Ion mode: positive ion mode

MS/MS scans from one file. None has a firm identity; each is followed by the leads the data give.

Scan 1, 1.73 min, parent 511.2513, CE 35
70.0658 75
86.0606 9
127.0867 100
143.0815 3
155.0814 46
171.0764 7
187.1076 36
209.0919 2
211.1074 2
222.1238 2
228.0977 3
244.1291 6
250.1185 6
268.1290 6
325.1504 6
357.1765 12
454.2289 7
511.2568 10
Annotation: [M+H]+ of C22H34N6O8; a weak lead is CC(NC(=O)C1CCCN1C(=O)CNC(=O)C1CC(O)CN1C(=O)C1CCCN1C(=O)CN)C(=O)O or something close to it. (p = 0.65).
Fragment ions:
  511.2568 C22H35N6O8+ precursor
  454.2289 C20H32N5O7+ (C2H3NO lost)
  357.1765 C15H25N4O6+
  325.1504 C14H21N4O5+
  268.1290 C12H18N3O4+
  250.1185 C12H16N3O3+
  244.1291 C10H18N3O4+
  187.1076 C8H15N2O3+
  171.0764 C7H11N2O3+
  155.0814 C7H11N2O2+
  127.0867 C6H11N2O+
  86.0606 C4H8NO+
  70.0658 C4H8N+
Ranked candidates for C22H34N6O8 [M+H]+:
  CC(NC(=O)C1CCCN1C(=O)CNC(=O)C1CC(O)CN1C(=O)C1CCCN1C(=O)CN)C(=O)O (65%)
  other (35%)

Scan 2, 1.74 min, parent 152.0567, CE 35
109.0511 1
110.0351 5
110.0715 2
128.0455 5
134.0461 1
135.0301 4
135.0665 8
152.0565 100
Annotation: Composition C5H6N5O+; not identified further.

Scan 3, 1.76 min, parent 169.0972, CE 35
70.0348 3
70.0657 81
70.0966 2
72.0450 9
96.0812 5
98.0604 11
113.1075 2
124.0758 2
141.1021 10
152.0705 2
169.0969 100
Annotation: Likely Cyclo(-Ala-Pro), CC1N=C(O)C2CCCN2C1=O (C8H12N2O2, [M+H]+). Class: Carboxylic acids and derivatives. (p = 0.71).
Fragment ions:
  169.0969 C8H13N2O2+ precursor
  141.1021 C7H13N2O+ (CO lost)
  98.0604 C5H8NO+ (C3H5NO lost)
  96.0812 C6H10N+ (C2H3NO2 lost)
  72.0450 C3H6NO+ (C5H7NO lost)
  70.0657 C4H8N+ pyrrolinium (proline/pyrrolidine immonium)
Ranked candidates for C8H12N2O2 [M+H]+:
  Cyclo(-Ala-Pro), CC1N=C(O)C2CCCN2C1=O (71%)
  other (29%)

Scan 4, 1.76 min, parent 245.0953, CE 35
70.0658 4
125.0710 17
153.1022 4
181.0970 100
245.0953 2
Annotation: [M+H]+ of C10H16N2O3S; a weak lead is Cyclo(L-Pro-OMet), C[S+]([O-])CCC1NC(=O)C2CCCN2C1=O or something close to it. Class: Carboxylic acids and derivatives. (p = 0.62).
Fragment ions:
  245.0953 C10H17N2O3S+ precursor
  181.0970 C9H13N2O2+ (CH4OS lost)
  153.1022 C8H13N2O+ (C2H4O2S lost)
  125.0710 C6H9N2O+
  70.0658 C4H8N+
Ranked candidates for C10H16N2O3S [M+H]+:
  Cyclo(L-Pro-OMet), C[S+]([O-])CCC1NC(=O)C2CCCN2C1=O (62%)
  other (38%)

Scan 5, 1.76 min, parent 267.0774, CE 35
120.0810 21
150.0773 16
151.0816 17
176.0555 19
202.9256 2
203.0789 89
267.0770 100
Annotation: Ion formula probably C10H16N2NaO3S+. A better scan would help confirm this. (p = 0.70).
Fragment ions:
  267.0770 C10H16N2NaO3S+ precursor
  203.0789 C9H12N2NaO2+ (CH4OS lost)
  176.0555 C7H9N2NaO2+•
  120.0810 C8H10N+
Ranked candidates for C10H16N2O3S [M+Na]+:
  Cyclo(L-Pro-OMet), C[S+]([O-])CCC1NC(=O)C2CCCN2C1=O (28%)
  other (72%)

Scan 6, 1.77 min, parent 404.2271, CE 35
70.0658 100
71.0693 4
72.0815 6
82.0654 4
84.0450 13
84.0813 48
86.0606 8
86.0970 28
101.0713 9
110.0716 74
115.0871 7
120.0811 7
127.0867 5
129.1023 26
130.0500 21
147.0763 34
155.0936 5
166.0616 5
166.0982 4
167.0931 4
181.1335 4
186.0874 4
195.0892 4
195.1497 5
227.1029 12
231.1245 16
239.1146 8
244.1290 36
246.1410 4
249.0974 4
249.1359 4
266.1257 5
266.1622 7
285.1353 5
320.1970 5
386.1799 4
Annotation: Low-mass fragments fit 147.0763 C5H11N2O3+, 130.0500 C5H8NO3+, 129.1023 C6H13N2O+, 120.0811 C8H10N+, 115.0871 C5H11N2O+, 110.0716 C5H8N3+, 101.0713 C4H9N2O+, 86.0970 C5H12N+, 86.0606 C4H8NO+, 84.0813 C5H10N+. Formula: undetermined. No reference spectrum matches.

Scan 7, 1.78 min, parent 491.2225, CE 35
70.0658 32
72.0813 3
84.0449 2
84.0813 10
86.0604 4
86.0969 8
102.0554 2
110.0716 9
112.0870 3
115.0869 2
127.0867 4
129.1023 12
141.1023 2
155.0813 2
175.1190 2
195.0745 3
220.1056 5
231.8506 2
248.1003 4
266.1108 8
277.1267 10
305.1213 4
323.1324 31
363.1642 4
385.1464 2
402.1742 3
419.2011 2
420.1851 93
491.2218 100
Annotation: [M+Na]+ of C20H32N6O7; a weak lead is CC(NC(=O)C1CCCN1C(=O)CNC(=O)C(C)NC(=O)C1CCCN1C(=O)CN)C(=O)O or something close to it. Class: Polypeptides. Another ion of the same compound would help confirm this. (p = 0.61).
Fragment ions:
  491.2218 C20H32N6NaO7+ precursor
  420.1851 C17H27N5NaO6+ (C3H5NO lost)
  220.1056 C9H15N3NaO2+
  129.1023 C6H13N2O+
  127.0867 C6H11N2O+
  110.0716 C5H8N3+
  86.0969 C5H12N+
  86.0604 C4H8NO+
  84.0813 C5H10N+
  70.0658 C4H8N+

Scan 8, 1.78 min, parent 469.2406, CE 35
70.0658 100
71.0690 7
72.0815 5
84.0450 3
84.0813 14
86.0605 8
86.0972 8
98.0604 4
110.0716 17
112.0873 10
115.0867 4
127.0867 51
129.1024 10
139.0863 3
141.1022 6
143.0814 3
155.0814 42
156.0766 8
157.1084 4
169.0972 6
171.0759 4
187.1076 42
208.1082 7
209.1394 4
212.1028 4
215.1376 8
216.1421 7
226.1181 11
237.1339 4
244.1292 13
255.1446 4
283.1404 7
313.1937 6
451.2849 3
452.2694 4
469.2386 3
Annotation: [M+H]+ of C20H32N6O7; a weak lead is CC(NC(=O)C1CCCN1C(=O)CNC(=O)C(C)NC(=O)C1CCCN1C(=O)CN)C(=O)O or something close to it. Class: Polypeptides. (p = 0.60).
Fragment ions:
  469.2386 C20H33N6O7+ precursor
  283.1404 C12H19N4O4+
  244.1292 C10H18N3O4+
  226.1181 C10H16N3O3+
  208.1082 C10H14N3O2+
  187.1076 C8H15N2O3+
  169.0972 C8H13N2O2+
  157.1084 C6H13N4O+
  156.0766 C6H10N3O2+
  155.0814 C7H11N2O2+
  141.1022 C7H13N2O+
  129.1024 C6H13N2O+
  127.0867 C6H11N2O+
  115.0867 C5H11N2O+
  112.0873 C5H10N3+
  110.0716 C5H8N3+
  86.0972 C5H12N+
  86.0605 C4H8NO+
  84.0813 C5H10N+
  72.0815 C4H10N+
  70.0658 C4H8N+
Ranked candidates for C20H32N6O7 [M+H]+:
  CC(NC(=O)C1CCCN1C(=O)CNC(=O)C(C)NC(=O)C1CCCN1C(=O)CN)C(=O)O (60%)
  other (40%)

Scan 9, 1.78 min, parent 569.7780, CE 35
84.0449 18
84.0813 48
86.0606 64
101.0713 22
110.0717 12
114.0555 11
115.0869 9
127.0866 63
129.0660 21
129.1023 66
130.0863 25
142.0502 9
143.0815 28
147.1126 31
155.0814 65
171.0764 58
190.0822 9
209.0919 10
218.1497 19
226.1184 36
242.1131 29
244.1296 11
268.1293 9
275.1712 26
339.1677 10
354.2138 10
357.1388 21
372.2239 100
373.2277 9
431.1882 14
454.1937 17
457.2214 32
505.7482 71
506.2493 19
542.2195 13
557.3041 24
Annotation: Low-mass fragments fit 171.0764 C7H11N2O3+, 155.0814 C7H11N2O2+, 147.1126 C6H15N2O2+, 143.0815 C6H11N2O2+, 142.0502 C6H8NO3+, 130.0863 C6H12NO2+, 129.1023 C6H13N2O+, 129.0660 C5H9N2O2+, 127.0866 C6H11N2O+, 115.0869 C5H11N2O+, 114.0555 C5H8NO2+, 110.0717 C5H8N3+, 101.0713 C4H9N2O+, 86.0606 C4H8NO+, 84.0813 C5H10N+, 84.0449 C4H6NO+. Formula: undetermined. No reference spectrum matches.

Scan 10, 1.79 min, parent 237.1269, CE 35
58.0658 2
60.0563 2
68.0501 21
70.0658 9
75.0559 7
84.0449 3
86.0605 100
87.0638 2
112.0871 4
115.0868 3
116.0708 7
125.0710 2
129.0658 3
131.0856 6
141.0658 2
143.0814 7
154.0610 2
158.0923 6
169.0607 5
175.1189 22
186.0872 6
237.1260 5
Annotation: Low-mass fragments fit 131.0856 C10H11+, 116.0708 C5H10NO2+, 86.0605 C4H8NO+. Formula: undetermined. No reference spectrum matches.

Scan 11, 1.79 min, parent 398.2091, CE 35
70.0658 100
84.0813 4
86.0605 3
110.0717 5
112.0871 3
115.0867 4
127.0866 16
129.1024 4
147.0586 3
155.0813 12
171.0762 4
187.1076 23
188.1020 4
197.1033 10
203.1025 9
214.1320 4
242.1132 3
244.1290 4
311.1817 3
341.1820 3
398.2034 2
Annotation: Low-mass fragments fit 155.0813 C7H11N2O2+, 127.0866 C6H11N2O+, 110.0717 C5H8N3+. Formula: undetermined. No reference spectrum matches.

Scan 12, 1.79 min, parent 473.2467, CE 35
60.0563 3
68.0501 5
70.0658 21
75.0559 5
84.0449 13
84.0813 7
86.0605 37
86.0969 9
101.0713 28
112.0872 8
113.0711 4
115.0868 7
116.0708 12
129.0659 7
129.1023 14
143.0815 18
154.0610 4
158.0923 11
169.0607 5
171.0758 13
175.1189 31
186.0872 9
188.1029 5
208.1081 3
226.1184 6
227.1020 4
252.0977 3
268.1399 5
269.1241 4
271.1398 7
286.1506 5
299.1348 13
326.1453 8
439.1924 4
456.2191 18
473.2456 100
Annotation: Low-mass fragments fit 169.0607 C7H9N2O3+, 158.0923 C6H12N3O2+, 154.0610 C6H8N3O2+, 143.0815 C6H11N2O2+, 129.1023 C6H13N2O+, 129.0659 C5H9N2O2+, 116.0708 C5H10NO2+, 115.0868 C5H11N2O+, 113.0711 C5H9N2O+, 112.0872 C5H10N3+, 101.0713 C4H9N2O+, 86.0969 C5H12N+, 86.0605 C4H8NO+, 84.0813 C5H10N+, 84.0449 C4H6NO+, 75.0559 C2H7N2O+. Formula: undetermined. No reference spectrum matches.

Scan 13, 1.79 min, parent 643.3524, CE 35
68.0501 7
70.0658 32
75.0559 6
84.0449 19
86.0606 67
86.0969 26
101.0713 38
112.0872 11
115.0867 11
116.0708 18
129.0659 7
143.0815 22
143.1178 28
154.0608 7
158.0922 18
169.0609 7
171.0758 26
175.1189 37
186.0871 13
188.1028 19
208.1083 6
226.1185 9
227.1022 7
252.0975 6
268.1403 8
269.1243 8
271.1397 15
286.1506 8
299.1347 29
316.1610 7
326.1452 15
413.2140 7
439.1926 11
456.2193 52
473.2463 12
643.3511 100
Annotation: Low-mass fragments fit 169.0609 C7H9N2O3+, 158.0922 C6H12N3O2+, 143.1178 C7H15N2O+, 143.0815 C6H11N2O2+, 129.0659 C5H9N2O2+, 116.0708 C5H10NO2+, 115.0867 C5H11N2O+, 112.0872 C5H10N3+, 101.0713 C4H9N2O+, 86.0969 C5H12N+, 86.0606 C4H8NO+, 84.0449 C4H6NO+. Formula candidates: C34H51N4O6S+ (89% of fragment height). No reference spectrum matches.

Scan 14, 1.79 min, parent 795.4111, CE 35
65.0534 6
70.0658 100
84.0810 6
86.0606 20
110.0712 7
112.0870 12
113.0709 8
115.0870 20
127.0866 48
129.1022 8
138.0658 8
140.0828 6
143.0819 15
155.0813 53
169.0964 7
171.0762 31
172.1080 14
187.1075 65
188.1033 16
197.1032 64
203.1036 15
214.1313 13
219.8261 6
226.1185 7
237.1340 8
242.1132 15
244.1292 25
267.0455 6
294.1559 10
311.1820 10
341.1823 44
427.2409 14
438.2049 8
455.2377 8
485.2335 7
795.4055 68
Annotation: Low-mass fragments fit 172.1080 C7H14N3O2+, 171.0762 C7H11N2O3+, 155.0813 C7H11N2O2+, 143.0819 C6H11N2O2+, 129.1022 C6H13N2O+, 127.0866 C6H11N2O+, 115.0870 C5H11N2O+, 113.0709 C5H9N2O+, 112.0870 C5H10N3+, 110.0712 C5H8N3+, 86.0606 C4H8NO+, 84.0810 C5H10N+. Formula: undetermined. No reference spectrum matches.

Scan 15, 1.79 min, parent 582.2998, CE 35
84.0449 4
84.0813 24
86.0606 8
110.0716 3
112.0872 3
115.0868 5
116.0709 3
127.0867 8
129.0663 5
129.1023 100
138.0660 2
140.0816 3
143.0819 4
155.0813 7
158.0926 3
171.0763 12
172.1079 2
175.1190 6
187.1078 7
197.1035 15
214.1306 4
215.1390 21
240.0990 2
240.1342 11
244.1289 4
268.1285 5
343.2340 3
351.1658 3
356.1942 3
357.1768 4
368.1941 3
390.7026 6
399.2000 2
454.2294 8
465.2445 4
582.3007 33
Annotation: Low-mass fragments fit 171.0763 C7H11N2O3+, 155.0813 C7H11N2O2+, 129.1023 C6H13N2O+, 129.0663 C5H9N2O2+, 127.0867 C6H11N2O+, 86.0606 C4H8NO+, 84.0813 C5H10N+. Formula: undetermined. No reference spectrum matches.

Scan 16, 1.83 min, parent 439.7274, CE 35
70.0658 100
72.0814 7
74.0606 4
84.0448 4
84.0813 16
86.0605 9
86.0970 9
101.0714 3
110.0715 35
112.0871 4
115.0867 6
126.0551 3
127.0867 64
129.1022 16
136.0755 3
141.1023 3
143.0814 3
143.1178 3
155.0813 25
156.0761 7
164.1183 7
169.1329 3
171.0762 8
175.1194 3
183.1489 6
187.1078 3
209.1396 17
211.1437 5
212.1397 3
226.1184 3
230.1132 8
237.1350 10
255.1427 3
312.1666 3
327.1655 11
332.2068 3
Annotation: Low-mass fragments fit 171.0762 C7H11N2O3+, 164.1183 C9H14N3+, 155.0813 C7H11N2O2+, 129.1022 C6H13N2O+, 127.0867 C6H11N2O+, 115.0867 C5H11N2O+, 110.0715 C5H8N3+, 86.0970 C5H12N+, 86.0605 C4H8NO+, 84.0813 C5H10N+. Formula: undetermined. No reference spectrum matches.
